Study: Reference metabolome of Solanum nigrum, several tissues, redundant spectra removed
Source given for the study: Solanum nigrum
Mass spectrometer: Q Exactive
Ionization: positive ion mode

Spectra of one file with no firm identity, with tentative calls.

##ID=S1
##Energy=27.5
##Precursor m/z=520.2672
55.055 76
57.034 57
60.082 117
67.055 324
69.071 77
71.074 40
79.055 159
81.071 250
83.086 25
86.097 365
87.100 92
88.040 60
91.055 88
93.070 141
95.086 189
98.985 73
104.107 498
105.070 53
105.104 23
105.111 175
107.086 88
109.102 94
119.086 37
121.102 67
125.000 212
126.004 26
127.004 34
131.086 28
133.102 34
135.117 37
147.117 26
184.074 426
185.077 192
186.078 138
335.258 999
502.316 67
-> By mass alone: 121.102 C9H13+, 109.102 C8H13+, 107.086 C8H11+, 105.070 C8H9+, 104.107 C5H14NO+, 95.086 C7H11+, 93.070 C7H9+, 91.055 C7H7+, 88.040 C3H6NO2+, 86.097 C5H12N+, 81.071 C6H9+, 79.055 C6H7+. Often a marker: 104.107 (choline); isomers are possible. Formula: undetermined. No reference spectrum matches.

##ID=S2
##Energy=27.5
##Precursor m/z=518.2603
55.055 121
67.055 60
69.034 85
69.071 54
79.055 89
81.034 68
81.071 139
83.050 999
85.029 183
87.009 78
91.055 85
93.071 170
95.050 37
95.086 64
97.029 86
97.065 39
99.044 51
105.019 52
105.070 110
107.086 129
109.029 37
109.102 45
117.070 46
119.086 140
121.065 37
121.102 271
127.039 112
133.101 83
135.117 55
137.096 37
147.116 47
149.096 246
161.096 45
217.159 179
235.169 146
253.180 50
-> Tentative composition C24H40NO11+.
Fragment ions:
  55.055: C4H7+
  67.055: C5H7+
  69.034: C4H5O+
  69.071: C5H9+
  79.055: C6H7+
  81.034: C5H5O+
  81.071: C6H9+
  83.050: C5H7O+
  85.029: C4H5O2+
  87.009: C3H3O3+
  91.055: C7H7+
  93.071: C7H9+
  95.086: C7H11+
  97.029: C5H5O2+
  99.044: C5H7O2+
  105.019: C3H5O4+
  105.070: C8H9+
  107.086: C8H11+
  109.102: C8H13+
  117.070: C9H9+
  119.086: C9H11+
  121.102: C9H13+
  127.039: C6H7O3+
  133.101: C10H13+
  135.117: C10H15+
  147.116: C11H15+
  149.096: C10H13O+
  161.096: C11H13O+
  217.159: C15H21O+
  235.169: C15H23O2+
  253.180: C15H25O3+

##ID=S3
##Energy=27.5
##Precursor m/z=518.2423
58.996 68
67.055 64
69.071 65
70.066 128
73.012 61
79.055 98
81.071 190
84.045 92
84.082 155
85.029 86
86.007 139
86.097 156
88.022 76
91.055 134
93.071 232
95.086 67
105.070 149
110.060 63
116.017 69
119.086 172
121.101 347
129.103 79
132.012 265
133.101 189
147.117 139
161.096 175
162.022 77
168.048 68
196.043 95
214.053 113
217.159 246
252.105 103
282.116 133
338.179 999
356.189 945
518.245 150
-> Tentative composition C24H40NO9S+. This spectrum alone may not be enough to confirm it.
Fragment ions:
  58.996: C2H3S+
  67.055: C5H7+
  69.071: C5H9+
  70.066: C4H8N+
  73.012: C3H5S+
  79.055: C6H7+
  81.071: C6H9+
  84.045: C4H6NO+
  84.082: C5H10N+
  85.029: C4H5O2+
  86.007: C3H4NS+
  86.097: C5H12N+
  88.022: C3H6NS+
  91.055: C7H7+
  93.071: C7H9+
  95.086: C7H11+
  105.070: C8H9+
  110.060: C6H8NO+
  116.017: C4H6NOS+
  119.086: C9H11+
  121.101: C9H13+
  132.012: C4H6NO2S+
  133.101: C10H13+
  147.117: C11H15+
  161.096: C11H13O+
  162.022: C5H8NO3S+
  168.048: C8H10NOS+
  196.043: C9H10NO2S+
  214.053: C9H12NO3S+
  217.159: C15H21O+
  282.116: C14H20NO3S+
  338.179: C18H28NO3S+ (loss of C6H12O6)
  356.189: C18H30NO4S+ (loss of C6H10O5)
  518.245: C24H40NO9S+ (precursor)

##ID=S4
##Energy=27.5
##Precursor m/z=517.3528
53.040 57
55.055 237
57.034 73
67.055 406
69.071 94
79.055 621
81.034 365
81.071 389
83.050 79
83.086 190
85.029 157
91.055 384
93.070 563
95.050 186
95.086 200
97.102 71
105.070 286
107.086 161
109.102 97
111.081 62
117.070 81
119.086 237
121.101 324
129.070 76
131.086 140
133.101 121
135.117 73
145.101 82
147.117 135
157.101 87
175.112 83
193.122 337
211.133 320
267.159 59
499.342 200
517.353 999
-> Tentative composition C31H49O6+.
Fragment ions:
  53.040: C4H5+
  55.055: C4H7+
  57.034: C3H5O+
  67.055: C5H7+
  69.071: C5H9+
  79.055: C6H7+
  81.034: C5H5O+
  81.071: C6H9+
  83.050: C5H7O+
  83.086: C6H11+
  85.029: C4H5O2+
  91.055: C7H7+
  93.070: C7H9+
  95.050: C6H7O+
  95.086: C7H11+
  97.102: C7H13+
  105.070: C8H9+
  107.086: C8H11+
  109.102: C8H13+
  111.081: C7H11O+
  117.070: C9H9+
  119.086: C9H11+
  121.101: C9H13+
  129.070: C10H9+
  131.086: C10H11+
  133.101: C10H13+
  135.117: C10H15+
  145.101: C11H13+
  147.117: C11H15+
  157.101: C12H13+
  175.112: C12H15O+
  193.122: C12H17O2+
  211.133: C12H19O3+
  499.342: C31H47O5+ (loss of H2O)
  517.353: C31H49O6+ (precursor)

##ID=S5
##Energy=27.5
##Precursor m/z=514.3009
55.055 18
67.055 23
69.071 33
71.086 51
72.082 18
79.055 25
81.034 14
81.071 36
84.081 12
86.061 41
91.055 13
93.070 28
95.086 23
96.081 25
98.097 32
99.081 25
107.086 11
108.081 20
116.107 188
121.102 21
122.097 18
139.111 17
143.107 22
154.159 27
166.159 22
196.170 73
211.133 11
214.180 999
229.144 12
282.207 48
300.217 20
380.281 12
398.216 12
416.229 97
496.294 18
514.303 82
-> Tentative composition C26H44NO9+.
Fragment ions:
  71.086: C5H11+
  86.061: C4H8NO+
  116.107: C6H14NO+
  196.170: C12H22NO+
  214.180: C12H24NO2+
  282.207: C16H28NO3+
  416.229: C20H34NO8+ (loss of C6H10O)
  514.303: C26H44NO9+ (precursor)

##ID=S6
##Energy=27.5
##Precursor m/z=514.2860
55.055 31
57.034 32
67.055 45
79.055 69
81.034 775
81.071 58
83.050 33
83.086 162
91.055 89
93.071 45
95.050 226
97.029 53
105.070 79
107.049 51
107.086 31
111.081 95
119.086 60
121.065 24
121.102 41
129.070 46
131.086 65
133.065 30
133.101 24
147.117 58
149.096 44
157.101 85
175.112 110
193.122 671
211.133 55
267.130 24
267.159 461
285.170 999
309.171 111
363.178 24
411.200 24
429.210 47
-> C22H44NO12+; most likely C22H40O12 as [M+NH4]+. No structure assigned.
Fragment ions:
  67.055: C5H7+
  79.055: C6H7+
  81.034: C5H5O+
  81.071: C6H9+
  83.086: C6H11+
  91.055: C7H7+
  93.071: C7H9+
  95.050: C6H7O+
  97.029: C5H5O2+
  105.070: C8H9+
  107.049: C7H7O+
  111.081: C7H11O+
  119.086: C9H11+
  121.102: C9H13+
  129.070: C10H9+
  131.086: C10H11+
  147.117: C11H15+
  149.096: C10H13O+
  157.101: C12H13+
  175.112: C12H15O+
  193.122: C12H17O2+
  211.133: C12H19O3+
  267.159: C15H23O4+

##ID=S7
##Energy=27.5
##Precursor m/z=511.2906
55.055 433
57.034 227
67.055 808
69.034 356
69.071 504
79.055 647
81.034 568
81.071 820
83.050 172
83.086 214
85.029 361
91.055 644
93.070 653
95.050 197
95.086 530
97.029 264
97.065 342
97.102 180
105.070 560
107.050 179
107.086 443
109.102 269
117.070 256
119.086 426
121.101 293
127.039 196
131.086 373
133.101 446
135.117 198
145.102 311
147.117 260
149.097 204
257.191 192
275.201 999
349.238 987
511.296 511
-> Losses from the precursor: C6H10O5 to 349.238. Ranked ion formulas (unconfirmed): C27H43O9+ (score 0.90, explains 81%). Under C27H43O9+: assigned ions: 349.238 C21H33O4+, 275.201 C18H27O2+, 257.191 C18H25O+, 149.097 C10H13O+, 147.117 C11H15+, 145.102 C11H13+, 135.117 C10H15+, 133.101 C10H13+, 131.086 C10H11+, 127.039 C6H7O3+, 121.101 C9H13+, 119.086 C9H11+, 117.070 C9H9+, 109.102 C8H13+, 107.086 C8H11+, 107.050 C7H7O+, 105.070 C8H9+, 97.102 C7H13+, 97.065 C6H9O+, 97.029 C5H5O2+, 95.086 C7H11+, 95.050 C6H7O+, 93.070 C7H9+, 91.055 C7H7+, 85.029 C4H5O2+, 83.086 C6H11+, 83.050 C5H7O+, 81.071 C6H9+, 81.034 C5H5O+, 79.055 C6H7+, 69.071 C5H9+, 69.034 C4H5O+, 67.055 C5H7+, 57.034 C3H5O+, 55.055 C4H7+. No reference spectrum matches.

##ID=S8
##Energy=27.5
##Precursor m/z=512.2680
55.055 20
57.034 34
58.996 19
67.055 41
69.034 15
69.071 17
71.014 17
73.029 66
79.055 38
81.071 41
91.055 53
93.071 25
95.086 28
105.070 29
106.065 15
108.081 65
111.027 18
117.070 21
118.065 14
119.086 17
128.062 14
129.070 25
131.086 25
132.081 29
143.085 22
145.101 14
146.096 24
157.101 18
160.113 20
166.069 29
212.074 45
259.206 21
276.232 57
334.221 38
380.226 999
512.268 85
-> Tentative composition C26H42NO7S+.
Fragment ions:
  67.055: C5H7+
  73.029: C3H5O2+
  81.071: C6H9+
  91.055: C7H7+
  108.081: C7H10N+
  212.074: C10H14NO2S+
  276.232: C18H30NO+
  380.226: C21H34NO3S+ (loss of C5H8O4)
  512.268: C26H42NO7S+ (precursor)
